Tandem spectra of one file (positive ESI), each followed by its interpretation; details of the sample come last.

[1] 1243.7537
BIG PEAKS [>30%]: 126.0553 [C6H8NO2+] 138.0552 [C7H8NO2+] 144.0658 [C6H10NO3+] 186.0763 [C8H12NO4+] 204.0869 [C8H14NO5+] 366.1398 [C14H24NO10+]
MID-SIZE PEAKS [10-30%]: 168.0657 [C8H10NO3+] 264.2688 [C18H34N+]
SMALL PEAKS [<10%]: 80.0499 84.0450 [C4H6NO+] 85.0290 91.0396 91.9233 96.0450 [C5H6NO+] 97.0290 [C5H5O2+] 98.0607 [C5H8NO+] 99.0437 108.0449 109.0289 116.0719 127.0390 [C6H7O3+] 252.2692 [C17H34N+] 282.2793 343.7013 351.9931 366.0914 366.1868 372.1042 518.4913 536.5061 548.5366 576.3922 1092.6753
Assignment: [M+H]+ of C60H110N2O24; a weak lead is iGb4Cer t18:0/16:1, CCCCCCC=CCCCCCCCC(=O)NC(COC1OC(CO)C(OC2OC(CO)C(O)C(OC3OC(CO)C(O)C(OC4OC(CO)C(O)C(O)C4NC(C)=O)C3O)C2O)C(O)C1O)C(O)C(O)CCCCCCCCCCCCCC or something close to it. Class: Sphingolipids. Retention 576 s.

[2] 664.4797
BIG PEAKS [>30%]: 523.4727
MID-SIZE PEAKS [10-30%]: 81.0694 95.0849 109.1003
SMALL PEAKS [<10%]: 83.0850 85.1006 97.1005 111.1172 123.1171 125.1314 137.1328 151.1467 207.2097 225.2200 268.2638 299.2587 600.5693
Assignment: Tentative formulas, best first: C38H66NO8+ 0.79. If right, neutral C38H65NO8, [M+H]+. If C38H66NO8+: fragments: 523.4727 C33H63O4+, 299.2587 C18H35O3+, 268.2638 C17H34NO+, 137.1328 C10H17+, 123.1171 C9H15+, 111.1172 C8H15+, 97.1005 C7H13+, 95.0849 C7H11+, 85.1006 C6H13+, 83.0850 C6H11+, 81.0694 C6H9+. Retention 826 s.

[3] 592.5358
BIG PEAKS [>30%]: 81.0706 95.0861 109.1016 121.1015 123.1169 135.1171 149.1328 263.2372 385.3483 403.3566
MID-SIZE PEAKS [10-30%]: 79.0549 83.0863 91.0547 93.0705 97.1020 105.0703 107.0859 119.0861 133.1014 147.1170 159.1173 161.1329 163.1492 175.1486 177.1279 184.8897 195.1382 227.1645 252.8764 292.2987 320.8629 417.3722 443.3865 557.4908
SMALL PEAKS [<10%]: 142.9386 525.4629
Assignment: Fragments with one fitting formula: 163.1492 C12H19+, 161.1329 C12H17+, 159.1173 C12H15+, 149.1328 C11H17+, 147.1170 C11H15+, 135.1171 C10H15+, 133.1014 C10H13+, 123.1169 C9H15+, 121.1015 C9H13+, 119.0861 C9H11+, 109.1016 C8H13+, 107.0859 C8H11+, 105.0703 C8H9+, 97.1020 C7H13+, 95.0861 C7H11+, 93.0705 C7H9+, 91.0547 C7H7+, 83.0863 C6H11+, 81.0706 C6H9+, 79.0549 C6H7+. Retention 717 s.

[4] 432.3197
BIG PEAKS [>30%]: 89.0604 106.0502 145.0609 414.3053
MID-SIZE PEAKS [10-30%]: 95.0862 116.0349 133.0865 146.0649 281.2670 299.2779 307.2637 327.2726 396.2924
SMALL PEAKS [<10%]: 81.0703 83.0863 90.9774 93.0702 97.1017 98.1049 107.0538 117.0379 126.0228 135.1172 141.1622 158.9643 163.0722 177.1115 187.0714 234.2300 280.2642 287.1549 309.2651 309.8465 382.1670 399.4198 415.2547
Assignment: Fragments with one fitting formula: 145.0609 C5H9N2O3+, 133.0865 C6H13O3+, 116.0349 C4H6NO3+, 106.0502 C3H8NO3+, 95.0862 C7H11+, 93.0702 C7H9+, 89.0604 C4H9O2+, 83.0863 C6H11+, 81.0703 C6H9+. Retention 571 s.

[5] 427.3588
BIG PEAKS [>30%]: 83.0862 [C6H11+] 97.1018 [C7H13+] 203.1066 [C13H15O2+] 203.1433 [C14H19O+] 205.1231 [C13H17O2+] 219.1385 [C14H19O2+] 231.1381 [C15H19O2+] 427.3555 [C29H47O2+ precursor]
MID-SIZE PEAKS [10-30%]: 81.0706 [C6H9+] 83.0497 [C5H7O+] 95.0861 [C7H11+] 107.0860 [C8H11+] 109.1018 [C8H13+] 111.1174 [C8H15+] 121.1015 [C9H13+] 137.0600 [C8H9O2+] 145.1015 [C11H13+] 146.9340 157.1018 [C12H13+] 159.1168 [C12H15+] 165.0911 [C10H13O2+] 171.1173 [C13H15+] 175.1119 [C12H15O+] 185.1332 [C14H17+] 189.0903 189.1275 [C13H17O+] 191.1073 [C12H15O2+] 199.1117 [C14H15O+] 213.1281 [C15H17O+] 216.1151 [C14H16O2+•] 217.1223 [C14H17O2+] 245.1542 [C16H21O2+] 385.3480 [C27H45O+ (C2H2O lost)] 386.3482 409.3461 [C29H45O+ (H2O lost)]
SMALL PEAKS [<10%]: 399.3656
Assignment: Ion formula probably C29H47O2+. Possibly formed in the source. Retention 734 s.

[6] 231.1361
BIG PEAKS [>30%]: 149.0822 [C7H9N4+ (C4H6N2 lost)] 190.1089 [C9H12N5+ (C2H3N lost)] 231.1358 [C11H15N6+ precursor]
MID-SIZE PEAKS [10-30%]: 95.0609 [C5H7N2+] 108.0561 [C5H6N3+] 110.0718 [C5H8N3+] 111.0796 122.0715 [C6H8N3+] 136.0870 [C7H10N3+ (C4H5N3 lost)] 148.0870 [C8H10N3+ (C3H5N3 lost)] 151.0980 [C7H11N4+ (C4H4N2 lost)] 163.0978 [C8H11N4+ (C3H4N2 lost)] 173.0828 [C9H9N4+ (C2H6N2 lost)] 188.0934 [C9H10N5+ (C2H5N lost)] 189.1135 [C10H13N4+ (CH2N2 lost)] 191.1167 [C9H13N5+•] 204.1251 [C10H14N5+ (HCN lost)] 214.1096 [C11H12N5+ (NH3 lost)]
SMALL PEAKS [<10%]: 81.0454 [C4H5N2+] 97.0764 [C5H9N2+] 98.0717 [C4H8N3+] 107.0610 [C6H7N2+] 109.0767 [C6H9N2+] 112.0876 [C5H10N3+] 124.0876 [C6H10N3+] 134.0713 [C7H8N3+ (C4H7N3 lost)] 135.0669 [C6H7N4+ (C5H8N2 lost)] 137.0826 [C6H9N4+ (C5H6N2 lost)] 147.0665 [C7H7N4+ (C4H8N2 lost)] 149.0712 150.0902 [C7H10N4+•] 161.0825 [C8H9N4+ (C3H6N2 lost)] 162.1030 [C9H12N3+ (C2H3N3 lost)] 175.0987 [C9H11N4+ (C2H4N2 lost)] 187.0983 [C10H11N4+ (CH4N2 lost)] 213.1237
Assignment: Ion formula probably C11H15N6+. This ion alone may not settle the call. Retention 822 s.

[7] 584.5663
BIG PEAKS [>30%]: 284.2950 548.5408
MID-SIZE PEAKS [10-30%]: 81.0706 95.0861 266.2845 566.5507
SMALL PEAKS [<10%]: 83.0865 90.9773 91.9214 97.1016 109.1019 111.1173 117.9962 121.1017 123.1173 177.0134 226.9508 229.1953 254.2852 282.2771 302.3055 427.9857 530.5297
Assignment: Fragments with one fitting formula: 97.1016 C7H13+, 95.0861 C7H11+, 83.0865 C6H11+, 81.0706 C6H9+. Retention 715 s.

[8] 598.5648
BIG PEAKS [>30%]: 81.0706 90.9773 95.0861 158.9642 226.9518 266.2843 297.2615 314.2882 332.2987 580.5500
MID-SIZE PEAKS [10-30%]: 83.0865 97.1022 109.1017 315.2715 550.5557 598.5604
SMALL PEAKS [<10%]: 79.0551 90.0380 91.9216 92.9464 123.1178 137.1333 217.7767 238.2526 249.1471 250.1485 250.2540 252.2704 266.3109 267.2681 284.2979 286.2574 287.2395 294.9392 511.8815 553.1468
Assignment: Fragments with one fitting formula: 109.1017 C8H13+, 97.1022 C7H13+, 95.0861 C7H11+, 83.0865 C6H11+, 81.0706 C6H9+. Retention 712 s.

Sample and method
Source: Mus musculus
Acquired on: Q Exactive
Preparation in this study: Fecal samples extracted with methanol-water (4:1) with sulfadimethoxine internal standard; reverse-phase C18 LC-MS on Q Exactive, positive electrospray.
Sample metadata: material: feces; time: day 75; extract: methanol-water (4:1); treatment: iron-deficient diet; method: C18 reverse phase, positive ESI, Q Exactive; health: healthy
Study: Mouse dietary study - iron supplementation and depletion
